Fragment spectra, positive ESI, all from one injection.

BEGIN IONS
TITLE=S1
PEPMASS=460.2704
119.0856 60 C9H11+
133.0652 4 C9H9O+
135.0804 20 C9H11O+
281.1384 10 C15H21O5+
309.1697 3 C17H25O5+
415.2107 66 C24H31O6+ (C2H7N lost)
425.2307 5 C26H33O5+ (H2O + NH3 lost)
439.1975 4
460.2684 100 C26H38NO6+ (precursor)
END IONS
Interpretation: Best ion formula, uncertain: C26H38NO6+. Estimated probability 0.59. RT 63 s.

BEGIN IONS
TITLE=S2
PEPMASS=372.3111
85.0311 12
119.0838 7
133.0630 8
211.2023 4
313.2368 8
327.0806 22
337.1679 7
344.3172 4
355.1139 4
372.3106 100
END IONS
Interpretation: Best ion formula, uncertain: C21H42NO4+. RT 63 s.

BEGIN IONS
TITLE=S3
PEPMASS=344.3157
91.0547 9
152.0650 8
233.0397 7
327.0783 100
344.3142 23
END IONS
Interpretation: Best ion formula, uncertain: C20H42NO3+. A better scan would help confirm this. Much of the strong signal is not assigned to this ion. RT 62 s.

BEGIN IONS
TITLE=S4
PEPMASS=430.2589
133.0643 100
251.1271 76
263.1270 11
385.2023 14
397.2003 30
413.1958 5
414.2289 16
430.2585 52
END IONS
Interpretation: Mass differences fit C2H7N to 385.2023. Candidate ion formulas, none certain: C25H36NO5+, score 0.68. Assuming C25H36NO5+: assigned ions: 414.2289 C24H32NO5+, 385.2023 C23H29O5+, 263.1270 C15H19O4+, 251.1271 C14H19O4+, 133.0643 C9H9O+. RT 58 s.

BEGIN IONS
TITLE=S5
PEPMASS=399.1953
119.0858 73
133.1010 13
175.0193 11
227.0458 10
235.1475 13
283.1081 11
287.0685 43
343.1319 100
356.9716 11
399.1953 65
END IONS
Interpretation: Mass differences fit C4H8 to 343.1319. Low-mass fragments fit 133.1010 C10H13+, 119.0858 C9H11+. RT 61 s.

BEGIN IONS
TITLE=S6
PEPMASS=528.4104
133.0869 12 C6H13O3+
177.1118 5 C8H17O4+
355.2129 5
371.2262 22 C16H35O9+
457.1685 6
457.2538 26
472.1268 5
511.3854 12 C26H55O9+ (NH3 lost)
511.4709 4
528.4085 100 C26H58NO9+ (precursor)
END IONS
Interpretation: Best ion formula, uncertain: C26H58NO9+. Class: Organooxygen compounds. Estimated probability 0.76. RT 62 s.

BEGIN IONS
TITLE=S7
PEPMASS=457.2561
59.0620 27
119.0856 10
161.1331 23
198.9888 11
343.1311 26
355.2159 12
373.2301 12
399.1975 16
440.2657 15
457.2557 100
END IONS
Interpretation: Low-mass fragments fit 161.1331 C12H17+, 119.0856 C9H11+. RT 61 s.

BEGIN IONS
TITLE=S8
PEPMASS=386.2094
83.0498 6 C5H7O+
175.0149 5 C6H8O4P+
257.0574 10 C11H14O5P+
313.1200 100 C15H22O5P+ (C4H11N lost)
369.1826 98 C19H30O5P+ (NH3 lost)
386.2089 11 C19H33NO5P+ (precursor)
END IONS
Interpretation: Best ion formula, uncertain: C19H33NO5P+. Estimated probability 0.57. RT 49 s.

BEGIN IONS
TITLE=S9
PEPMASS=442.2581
119.0847 37 C9H11+
133.0644 8 C9H9O+
135.0794 6 C9H11O+
251.1281 16 C14H19O4+
263.1282 26 C15H19O4+
385.2045 4
397.2020 35 C24H29O5+ (C2H7N lost)
425.3006 4
430.2570 17
442.2586 100 C26H36NO5+ (precursor)
END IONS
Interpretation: Best ion formula, uncertain: C26H36NO5+. Estimated probability 0.56. RT 59 s.

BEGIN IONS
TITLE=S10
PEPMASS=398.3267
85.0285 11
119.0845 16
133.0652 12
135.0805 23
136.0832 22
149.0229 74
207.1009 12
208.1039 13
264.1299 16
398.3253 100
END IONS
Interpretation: Low-mass fragments fit 85.0285 C4H5O2+. RT 68 s.

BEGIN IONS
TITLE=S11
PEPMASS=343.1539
83.0550 5
105.0331 11 C7H5O+
105.0424 7
122.0957 5
163.0757 100 C10H11O2+
227.0453 9
234.0617 17
283.1938 4
343.1557 7 C20H23O5+ (precursor)
END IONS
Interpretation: Best ion formula, uncertain: C20H23O5+. Class: Benzene and substituted derivatives. A better scan would help confirm this. Estimated probability 0.72. RT 60 s.
Possible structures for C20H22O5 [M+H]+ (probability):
17% Di(propylene glycol) dibenzoate, CC(COCC(C)OC(=O)c1ccccc1)OC(=O)c1ccccc1
5% 3-(3-benzoyloxypropoxy)propyl benzoate, O=C(OCCCOCCCOC(=O)c1ccccc1)c1ccccc1
5% 2-(2-benzoyloxypropoxy)propyl benzoate, CC(COC(=O)c1ccccc1)OCC(C)OC(=O)c1ccccc1
3% 2-(1-benzoyloxypropan-2-yloxy)propyl benzoate, CC(COC(=O)c1ccccc1)OC(C)COC(=O)c1ccccc1
70% none of these

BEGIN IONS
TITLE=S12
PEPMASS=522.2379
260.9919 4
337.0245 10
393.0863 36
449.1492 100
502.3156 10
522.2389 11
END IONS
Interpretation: Candidate ion formulas, none certain: C23H40NO10S+, score 0.13. RT 56 s.

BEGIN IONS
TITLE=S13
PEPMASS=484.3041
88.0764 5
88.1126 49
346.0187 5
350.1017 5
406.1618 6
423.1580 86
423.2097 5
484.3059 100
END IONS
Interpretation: Low-mass fragments fit 88.1126 C5H14N+, 88.0764 C4H10NO+. RT 56 s.

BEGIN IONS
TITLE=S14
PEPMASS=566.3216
184.0733 34
500.3137 11
507.2483 9 C25H41NaO7P+ (C3H9N lost)
518.3247 100
566.3228 41 C28H50NNaO7P+ (precursor)
END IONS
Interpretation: Likely the lipid LPC 20:4 (C28H50NO7P, [M+Na]+). A better scan would help confirm this. Estimated probability 0.74. RT 66 s.

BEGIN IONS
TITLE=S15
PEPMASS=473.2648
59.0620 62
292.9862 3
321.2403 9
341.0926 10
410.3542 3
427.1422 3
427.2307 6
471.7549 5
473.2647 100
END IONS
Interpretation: Composition C22H43NaO7P+; not identified further. Another ion of the same compound would help confirm this. RT 66 s.

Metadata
Sample origin: Mus musculus
Preparation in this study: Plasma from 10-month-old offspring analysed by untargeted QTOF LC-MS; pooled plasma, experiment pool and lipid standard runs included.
This injection: material: plasma; treatment: maternal control diet, no BPA; time: 10 months
Study: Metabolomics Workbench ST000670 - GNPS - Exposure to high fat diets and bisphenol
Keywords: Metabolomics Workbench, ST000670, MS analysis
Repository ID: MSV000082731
